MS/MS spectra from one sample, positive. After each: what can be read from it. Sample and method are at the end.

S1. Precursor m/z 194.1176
Mz = 58.0656 i = 16 ion = C3H8N+ loss of C8H8O2
Mz = 59.0496 i = 2
Mz = 60.0449 i = 7 ion = C2H6NO+ loss of C9H10O
Mz = 60.0815 i = 2
Mz = 73.0288 i = 2
Mz = 83.9300 i = 2
Mz = 85.9847 i = 2
Mz = 89.0599 i = 19
Mz = 91.8900 i = 4
Mz = 91.8929 i = 4
Mz = 93.0700 i = 9 ion = C7H9+ loss of C4H7NO2
Mz = 103.9561 i = 2
Mz = 107.0494 i = 3
Mz = 107.0856 i = 8 ion = C8H11+ loss of C3H5NO2
Mz = 113.9404 i = 2
Mz = 119.0498 i = 2
Mz = 125.9644 i = 2
Mz = 131.9511 i = 4
Mz = 133.0861 i = 6
Mz = 135.0443 i = 54 ion = C8H7O2+ loss of C3H9N
Mz = 135.1170 i = 78 ion = C10H15+ loss of CHNO2
Mz = 136.0477 i = 5
Mz = 136.1204 i = 7
Mz = 137.0964 i = 2
Mz = 149.9619 i = 3
Mz = 152.1437 i = 5
Mz = 158.8265 i = 2
Mz = 159.1178 i = 2
Mz = 172.9778 i = 3
Mz = 194.1178 i = 100 ion = precursor
Which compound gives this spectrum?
Best ion formula, uncertain: C11H16NO2+. (p = 0.80). RT = 399 s.
Structure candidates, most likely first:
  (3-carboxyphenyl)methyl-trimethylazanium, C[N+](C)(C)Cc1cccc(C(=O)O)c1 as [M]+ 0.30
  (4-carboxyphenyl)methyl-trimethylazanium, C[N+](C)(C)Cc1ccc(C(=O)O)cc1 as [M]+ 0.17
  1,3-Benzodioxolylbutanamine, CCC(N)Cc1ccc2c(c1)OCO2 as [M+H]+ 0.07
  something else 0.46

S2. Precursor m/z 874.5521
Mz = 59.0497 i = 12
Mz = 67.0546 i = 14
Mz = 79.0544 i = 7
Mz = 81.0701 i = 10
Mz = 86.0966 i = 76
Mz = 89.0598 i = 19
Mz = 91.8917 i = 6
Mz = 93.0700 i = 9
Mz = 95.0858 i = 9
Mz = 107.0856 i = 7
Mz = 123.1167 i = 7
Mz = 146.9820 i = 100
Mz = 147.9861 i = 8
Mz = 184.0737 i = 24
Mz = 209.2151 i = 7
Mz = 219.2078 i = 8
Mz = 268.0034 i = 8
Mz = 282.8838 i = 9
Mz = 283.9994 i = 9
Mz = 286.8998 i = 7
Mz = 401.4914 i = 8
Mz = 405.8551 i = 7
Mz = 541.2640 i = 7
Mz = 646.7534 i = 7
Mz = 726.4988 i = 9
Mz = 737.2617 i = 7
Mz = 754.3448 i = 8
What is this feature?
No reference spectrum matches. No formula scored well. Fragments with one fitting formula: 123.1167 C9H15+, 107.0856 C8H11+, 95.0858 C7H11+, 93.0700 C7H9+, 89.0598 C4H9O2+, 86.0966 C5H12N+, 81.0701 C6H9+, 79.0544 C6H7+, 67.0546 C5H7+, 59.0497 C3H7O+. RT = 399 s

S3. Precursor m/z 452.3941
Mz = 51.9423 i = 3
Mz = 57.0705 i = 5 ion = C4H9+
Mz = 65.9716 i = 3
Mz = 69.9152 i = 4
Mz = 71.0859 i = 5 ion = C5H11+
Mz = 89.0599 i = 100
Mz = 90.0633 i = 6
Mz = 103.0796 i = 4
Mz = 105.0732 i = 4
Mz = 133.0862 i = 82
Mz = 134.0893 i = 7
Mz = 146.8738 i = 4
Mz = 175.1861 i = 4
Mz = 177.1126 i = 11
Mz = 195.1235 i = 6 ion = C8H19O5+
Mz = 239.1494 i = 78 ion = C10H23O6+
Mz = 240.1530 i = 7
Mz = 449.8361 i = 5
Annotation?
[M+NH4]+ of C24H50O6; probably CCCCCCCCCCCCCCOCCOCCOCCOCCOCCO or a near isomer. (p = 0.73). RT = 400 s.
Structure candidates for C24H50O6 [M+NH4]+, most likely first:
  CCCCCCCCCCCCCCOCCOCCOCCOCCOCCO 0.73
  something else 0.27

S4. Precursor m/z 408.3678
Mz = 53.9808 i = 3
Mz = 57.0704 i = 4 ion = C4H9+
Mz = 60.0599 i = 2
Mz = 81.0701 i = 8 ion = C6H9+
Mz = 87.0443 i = 3
Mz = 88.0449 i = 3
Mz = 89.0599 i = 100
Mz = 95.0855 i = 3
Mz = 107.0704 i = 6 ion = C4H11O3+
Mz = 107.8650 i = 3
Mz = 113.0963 i = 3
Mz = 127.0506 i = 4
Mz = 133.0861 i = 46
Mz = 151.0967 i = 8 ion = C6H15O4+
Mz = 170.9761 i = 3
Mz = 177.1122 i = 6
Mz = 193.7999 i = 3
Mz = 195.1228 i = 92 ion = C8H19O5+
Mz = 196.1264 i = 12
Mz = 210.0874 i = 10
Mz = 256.8597 i = 3
Mz = 274.7610 i = 3
Mz = 324.6631 i = 3
Mz = 332.6992 i = 3
Mz = 396.9039 i = 3
What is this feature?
Tentatively 2-[2-[2-(2-tetradecoxyethoxy)ethoxy]ethoxy]ethanol, CCCCCCCCCCCCCCOCCOCCOCCOCCO or a related isomer (C22H46O5, [M+NH4]+). Likely class: Organooxygen compounds. (p = 0.62). RT = 400 s.
Structure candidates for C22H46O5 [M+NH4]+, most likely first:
  2-[2-[2-(2-tetradecoxyethoxy)ethoxy]ethoxy]ethanol, CCCCCCCCCCCCCCOCCOCCOCCOCCO 0.62
  something else 0.38

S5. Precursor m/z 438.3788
Mz = 64.0452 i = 2
Mz = 71.0859 i = 4 ion = C5H11+
Mz = 76.0106 i = 3
Mz = 89.0599 i = 100
Mz = 90.0632 i = 5
Mz = 91.8915 i = 11
Mz = 107.1182 i = 3
Mz = 133.0862 i = 60
Mz = 148.1207 i = 3
Mz = 151.0964 i = 7 ion = C6H15O4+
Mz = 177.1124 i = 8
Mz = 191.8954 i = 3
Mz = 195.1232 i = 5 ion = C8H19O5+
Mz = 239.1492 i = 66 ion = C10H23O6+ loss of C13H29N
Mz = 240.1527 i = 8
Which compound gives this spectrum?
Likely formula C23H48O6 ([M+NH4]+, ion C23H52NO6+). Likely class: Organooxygen compounds. (p = 0.90). RT = 401 s.
Structure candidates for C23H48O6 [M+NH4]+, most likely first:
  2-[2-[2-[2-(2-tridecoxyethoxy)ethoxy]ethoxy]ethoxy]ethanol, CCCCCCCCCCCCCOCCOCCOCCOCCOCCO 0.13
  CCCCCCCCCCCC(C)OCCOCCOCCOCCOCCO (in silico) 0.08
  CCCCCCCC(CCCCC)OCCOCCOCCOCCOCCO 0.03
  something else 0.76

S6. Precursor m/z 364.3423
Mz = 57.0704 i = 5 ion = C4H9+
Mz = 57.9546 i = 3
Mz = 58.0189 i = 3
Mz = 64.9358 i = 4
Mz = 71.0859 i = 4 ion = C5H11+
Mz = 73.0288 i = 6 ion = C3H5O2+
Mz = 89.0599 i = 87
Mz = 91.8904 i = 9
Mz = 104.0775 i = 4
Mz = 107.0704 i = 9 ion = C4H11O3+
Mz = 107.9426 i = 4
Mz = 121.0293 i = 3
Mz = 133.0864 i = 17
Mz = 151.0968 i = 100 ion = C6H15O4+
Mz = 152.1000 i = 6
Mz = 212.8906 i = 4
Mz = 295.1079 i = 4
Mz = 319.9355 i = 4
Mz = 349.2509 i = 4
What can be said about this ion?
Tentatively 2-[2-(2-tetradecoxyethoxy)ethoxy]ethanol, CCCCCCCCCCCCCCOCCOCCOCCO or a related isomer (C20H42O4, [M+NH4]+). Likely class: Organooxygen compounds. (p = 0.50). RT = 401 s.
Structure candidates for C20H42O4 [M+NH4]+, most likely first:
  2-[2-(2-tetradecoxyethoxy)ethoxy]ethanol, CCCCCCCCCCCCCCOCCOCCOCCO 0.50
  2-[2-(2-tetradecan-2-yloxyethoxy)ethoxy]ethanol, CCCCCCCCCCCCC(C)OCCOCCOCCO 0.05
  something else 0.45

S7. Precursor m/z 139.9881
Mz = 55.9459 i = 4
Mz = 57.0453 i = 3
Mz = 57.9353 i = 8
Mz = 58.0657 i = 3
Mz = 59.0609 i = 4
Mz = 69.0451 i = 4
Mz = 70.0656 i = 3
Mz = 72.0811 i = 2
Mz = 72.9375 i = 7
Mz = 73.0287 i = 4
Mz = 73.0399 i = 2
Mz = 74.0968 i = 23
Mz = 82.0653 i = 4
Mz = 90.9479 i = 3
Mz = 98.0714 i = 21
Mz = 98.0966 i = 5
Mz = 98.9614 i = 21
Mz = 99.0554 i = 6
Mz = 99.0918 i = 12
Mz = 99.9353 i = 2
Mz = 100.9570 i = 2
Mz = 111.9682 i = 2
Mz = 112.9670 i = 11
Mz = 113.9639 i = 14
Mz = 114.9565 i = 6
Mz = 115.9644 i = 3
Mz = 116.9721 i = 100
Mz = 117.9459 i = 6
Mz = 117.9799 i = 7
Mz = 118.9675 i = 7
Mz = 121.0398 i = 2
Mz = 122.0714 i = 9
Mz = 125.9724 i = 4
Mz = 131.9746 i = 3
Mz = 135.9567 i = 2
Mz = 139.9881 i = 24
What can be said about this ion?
Reads as inorganic or metal-containing ion. This scan alone may not settle the call. (p = 0.78). RT = 402 s

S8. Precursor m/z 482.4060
Mz = 60.0734 i = 3
Mz = 87.0443 i = 4
Mz = 89.0599 i = 100
Mz = 91.8913 i = 19
Mz = 133.0862 i = 70
Mz = 134.0897 i = 5
Mz = 177.1124 i = 14
Mz = 239.1489 i = 4 ion = C10H23O6+
Mz = 244.1827 i = 5
Mz = 283.1753 i = 46 ion = C12H27O7+ loss of C13H29N
Mz = 284.1799 i = 7
Mz = 350.0716 i = 5
Mz = 473.5771 i = 6
What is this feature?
Likely formula C25H52O7 ([M+NH4]+, ion C25H56NO7+). (p = 0.81). RT = 403 s.
Structure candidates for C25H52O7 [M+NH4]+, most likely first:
  CCCCCCCCCCCCCOCCOCCOCCOCCOCCOCCO 0.13
  CCCCCCCCCCCC(C)OCCOCCOCCOCCOCCOCCO (in silico) 0.07
  something else 0.80

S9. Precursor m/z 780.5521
Mz = 55.0548 i = 1
Mz = 57.0704 i = 4
Mz = 59.0497 i = 1
Mz = 60.0813 i = 3
Mz = 67.0547 i = 6 ion = C5H7+
Mz = 69.0703 i = 2
Mz = 71.0734 i = 3
Mz = 71.0859 i = 3
Mz = 79.0545 i = 2
Mz = 81.0701 i = 6 ion = C6H9+
Mz = 83.0858 i = 2
Mz = 85.1014 i = 2
Mz = 86.0966 i = 44 ion = C5H12N+
Mz = 87.1000 i = 2
Mz = 89.0598 i = 1
Mz = 93.0702 i = 1
Mz = 95.0857 i = 7 ion = C7H11+
Mz = 97.1014 i = 1
Mz = 109.1013 i = 3
Mz = 123.1169 i = 2
Mz = 125.0000 i = 5 ion = C2H6O4P+
Mz = 146.9820 i = 66
Mz = 147.9851 i = 1
Mz = 184.0736 i = 100 ion = C5H15NO4P+
Mz = 185.0770 i = 2
Identity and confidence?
Tentatively the lipid PC 36:5 (C44H78NO8P, [M+H]+). (p = 0.68). RT = 405 s

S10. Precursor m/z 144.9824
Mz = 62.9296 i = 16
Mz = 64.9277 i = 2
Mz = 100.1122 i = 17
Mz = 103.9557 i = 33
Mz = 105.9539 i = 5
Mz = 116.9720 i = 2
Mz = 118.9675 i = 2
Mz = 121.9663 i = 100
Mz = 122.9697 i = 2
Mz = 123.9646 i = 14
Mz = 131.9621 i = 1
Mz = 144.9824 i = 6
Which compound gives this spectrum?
Reads as inorganic or metal-containing ion. (p = 0.80). RT = 407 s

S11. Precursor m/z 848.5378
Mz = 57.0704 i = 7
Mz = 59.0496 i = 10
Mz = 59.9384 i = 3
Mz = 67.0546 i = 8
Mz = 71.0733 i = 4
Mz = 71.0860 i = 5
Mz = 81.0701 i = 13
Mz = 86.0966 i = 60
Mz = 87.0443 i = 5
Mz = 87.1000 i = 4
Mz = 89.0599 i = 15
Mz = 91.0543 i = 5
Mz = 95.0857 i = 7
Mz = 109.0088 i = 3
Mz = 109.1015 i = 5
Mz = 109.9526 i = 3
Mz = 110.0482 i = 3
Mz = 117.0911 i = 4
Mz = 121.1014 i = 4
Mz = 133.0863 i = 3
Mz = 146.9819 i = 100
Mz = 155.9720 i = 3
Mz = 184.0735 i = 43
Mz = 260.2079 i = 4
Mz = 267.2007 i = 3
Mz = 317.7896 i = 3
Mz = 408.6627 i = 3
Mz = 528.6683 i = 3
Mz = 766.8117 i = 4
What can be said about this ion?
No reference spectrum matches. No formula scored well. Fragments with one fitting formula: 95.0857 C7H11+, 89.0599 C4H9O2+, 87.0443 C4H7O2+, 86.0966 C5H12N+, 81.0701 C6H9+, 71.0860 C5H11+, 67.0546 C5H7+, 59.0496 C3H7O+, 57.0704 C4H9+. RT = 410 s

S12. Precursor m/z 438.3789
Mz = 50.9629 i = 3
Mz = 89.0599 i = 100
Mz = 90.0633 i = 7
Mz = 91.8919 i = 7
Mz = 132.1779 i = 4
Mz = 133.0861 i = 77
Mz = 134.0893 i = 5
Mz = 149.8578 i = 4
Mz = 151.0969 i = 8 ion = C6H15O4+
Mz = 177.1123 i = 8
Mz = 190.8917 i = 4
Mz = 194.1268 i = 4
Mz = 195.1232 i = 5 ion = C8H19O5+
Mz = 221.2709 i = 4
Mz = 239.1492 i = 64 ion = C10H23O6+ loss of C13H29N
Mz = 240.1526 i = 8
What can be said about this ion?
Likely formula C23H48O6 ([M+NH4]+, ion C23H52NO6+). (p = 0.90). RT = 412 s.
Structure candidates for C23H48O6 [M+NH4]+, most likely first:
  2-[2-[2-[2-(2-tridecoxyethoxy)ethoxy]ethoxy]ethoxy]ethanol, CCCCCCCCCCCCCOCCOCCOCCOCCOCCO 0.13
  CCCCCCCCCCCC(C)OCCOCCOCCOCCOCCO (in silico) 0.08
  CCCCCCCC(CCCCC)OCCOCCOCCOCCOCCO 0.03
  something else 0.76

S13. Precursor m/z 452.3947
Mz = 57.0704 i = 6 ion = C4H9+
Mz = 60.0447 i = 3
Mz = 74.0227 i = 4
Mz = 89.0599 i = 100
Mz = 91.9787 i = 4
Mz = 95.0858 i = 5 ion = C7H11+
Mz = 99.8674 i = 4
Mz = 133.0861 i = 62
Mz = 151.0967 i = 8 ion = C6H15O4+
Mz = 166.8550 i = 4
Mz = 177.1124 i = 10
Mz = 187.8000 i = 5
Mz = 195.1439 i = 4
Mz = 205.0594 i = 5
Mz = 239.1493 i = 58 ion = C10H23O6+
Mz = 240.1524 i = 10
Mz = 265.1957 i = 5
Mz = 285.0491 i = 5
Mz = 290.3451 i = 5
Mz = 316.2825 i = 4
Mz = 317.3448 i = 6
What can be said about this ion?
[M+NH4]+ of C24H50O6; probably CCCCCCCCCCCCCCOCCOCCOCCOCCOCCO or a near isomer. (p = 0.72). RT = 412 s.
Structure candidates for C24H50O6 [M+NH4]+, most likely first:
  CCCCCCCCCCCCCCOCCOCCOCCOCCOCCO 0.72
  something else 0.28

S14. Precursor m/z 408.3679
Mz = 57.0704 i = 6 ion = C4H9+
Mz = 73.0287 i = 7 ion = C3H5O2+
Mz = 85.0649 i = 5 ion = C5H9O+
Mz = 89.0599 i = 100
Mz = 90.0631 i = 7
Mz = 107.0703 i = 9 ion = C4H11O3+
Mz = 109.1017 i = 4 ion = C8H13+
Mz = 133.0862 i = 50
Mz = 139.9521 i = 6
Mz = 151.0964 i = 5 ion = C6H15O4+
Mz = 177.1126 i = 10
Mz = 195.1229 i = 99 ion = C8H19O5+
Mz = 196.1263 i = 9
Mz = 208.7974 i = 4
Mz = 361.3282 i = 8
Mz = 388.9770 i = 6
What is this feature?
Tentatively 2-[2-[2-(2-tetradecoxyethoxy)ethoxy]ethoxy]ethanol, CCCCCCCCCCCCCCOCCOCCOCCOCCO or a related isomer (C22H46O5, [M+NH4]+). Likely class: Organooxygen compounds. (p = 0.63). RT = 413 s.
Structure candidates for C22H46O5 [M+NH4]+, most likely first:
  2-[2-[2-(2-tetradecoxyethoxy)ethoxy]ethoxy]ethanol, CCCCCCCCCCCCCCOCCOCCOCCOCCO 0.63
  something else 0.37

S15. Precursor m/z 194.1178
Mz = 51.9007 i = 1
Mz = 58.0657 i = 19 ion = C3H8N+ loss of C8H8O2
Mz = 59.0609 i = 2
Mz = 60.0450 i = 8 ion = C2H6NO+ loss of C9H10O
Mz = 60.0813 i = 2
Mz = 70.0656 i = 2
Mz = 89.0599 i = 20
Mz = 91.8910 i = 3
Mz = 93.0700 i = 10 ion = C7H9+ loss of C4H7NO2
Mz = 95.0493 i = 2
Mz = 107.0492 i = 2
Mz = 107.0857 i = 8 ion = C8H11+ loss of C3H5NO2
Mz = 109.1012 i = 3
Mz = 109.1129 i = 2
Mz = 110.0715 i = 2
Mz = 111.0918 i = 3
Mz = 112.0872 i = 3
Mz = 120.9590 i = 1
Mz = 133.0862 i = 4
Mz = 135.0443 i = 47 ion = C8H7O2+ loss of C3H9N
Mz = 135.0809 i = 1
Mz = 135.1170 i = 91 ion = C10H15+ loss of CHNO2
Mz = 136.0473 i = 2
Mz = 136.0870 i = 2
Mz = 136.1204 i = 9
Mz = 137.0964 i = 1
Mz = 149.0824 i = 2
Mz = 152.1436 i = 4
Mz = 153.1137 i = 4
Mz = 194.1178 i = 100 ion = precursor
Which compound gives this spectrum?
Best ion formula, uncertain: C11H16NO2+. (p = 0.80). RT = 415 s.
Structure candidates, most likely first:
  (3-carboxyphenyl)methyl-trimethylazanium, C[N+](C)(C)Cc1cccc(C(=O)O)c1 as [M]+ 0.30
  (4-carboxyphenyl)methyl-trimethylazanium, C[N+](C)(C)Cc1ccc(C(=O)O)cc1 as [M]+ 0.17
  1,3-Benzodioxolylbutanamine, CCC(N)Cc1ccc2c(c1)OCO2 as [M+H]+ 0.07
  something else 0.46

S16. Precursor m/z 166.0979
Mz = 56.0500 i = 3
Mz = 58.0655 i = 1
Mz = 59.0609 i = 9 ion = C2H7N2+ loss of C6H5NO
Mz = 60.0813 i = 2
Mz = 70.0656 i = 1
Mz = 80.8774 i = 1
Mz = 82.0655 i = 2
Mz = 83.0242 i = 2
Mz = 83.0606 i = 16 ion = C4H7N2+ loss of C4H5NO
Mz = 84.0444 i = 2
Mz = 84.9599 i = 3
Mz = 85.0762 i = 2
Mz = 95.0604 i = 1
Mz = 96.0557 i = 1
Mz = 97.0762 i = 2
Mz = 98.0712 i = 2
Mz = 107.0494 i = 7 ion = C7H7O+ loss of CH5N3
Mz = 107.0604 i = 4
Mz = 107.0856 i = 2
Mz = 107.9901 i = 1
Mz = 109.0762 i = 6 ion = C6H9N2+ loss of C2H3NO
Mz = 110.0713 i = 1
Mz = 110.0839 i = 1
Mz = 111.0918 i = 3
Mz = 114.8876 i = 1
Mz = 122.0714 i = 4
Mz = 123.0920 i = 2
Mz = 124.0871 i = 100 ion = C6H10N3+ loss of C2H2O
Mz = 125.0711 i = 10 ion = C6H9N2O+ loss of C2H3N
Mz = 125.0823 i = 17
Mz = 125.0903 i = 7
Mz = 125.9726 i = 1
Mz = 126.1027 i = 3
Mz = 148.0873 i = 5 ion = C8H10N3+ loss of H2O
Mz = 150.1028 i = 4
Mz = 166.0977 i = 21 ion = precursor
What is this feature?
Likely formula C8H11N3O ([M+H]+, ion C8H12N3O+). (p = 0.89). RT = 415 s.
Structure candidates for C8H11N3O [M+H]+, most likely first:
  N-(2,5-dimethylpyrimidin-4-yl)acetamide, CC(=O)Nc1nc(C)ncc1C (in silico) 0.09
  CC(=O)Nc1cnc(C)nc1C (in silico) 0.04
  CC(=O)Nc1nc(C)cnc1C (in silico) 0.04
  something else 0.83

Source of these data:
Sample origin: Mus musculus
Mass spectrometer: Q Exactive
Method: C18 positive mode DDA Q Exactive
Material: serum
Title: Maternal Infant Mouse Antibiotics
